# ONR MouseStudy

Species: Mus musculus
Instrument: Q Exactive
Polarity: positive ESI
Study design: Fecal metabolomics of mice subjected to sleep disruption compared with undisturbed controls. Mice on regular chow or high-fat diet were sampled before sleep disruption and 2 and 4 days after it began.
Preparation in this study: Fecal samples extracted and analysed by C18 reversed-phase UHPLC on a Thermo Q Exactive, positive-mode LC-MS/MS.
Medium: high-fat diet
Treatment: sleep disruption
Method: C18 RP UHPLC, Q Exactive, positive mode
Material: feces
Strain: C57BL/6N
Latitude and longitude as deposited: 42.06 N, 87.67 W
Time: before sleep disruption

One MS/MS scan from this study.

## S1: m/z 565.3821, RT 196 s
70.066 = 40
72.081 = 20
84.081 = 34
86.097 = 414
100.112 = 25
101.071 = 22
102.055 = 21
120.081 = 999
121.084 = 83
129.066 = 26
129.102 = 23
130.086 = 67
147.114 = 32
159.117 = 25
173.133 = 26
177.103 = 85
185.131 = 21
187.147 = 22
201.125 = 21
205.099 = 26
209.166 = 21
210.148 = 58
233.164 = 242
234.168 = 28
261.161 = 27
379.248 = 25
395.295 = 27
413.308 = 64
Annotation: Fragments with one fitting formula: 120.081 C8H10N+, 86.097 C5H12N+. Possible markers: 120.081 (phenylalanine immonium), 86.097 (leucine or isoleucine immonium). Formula: undetermined. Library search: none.
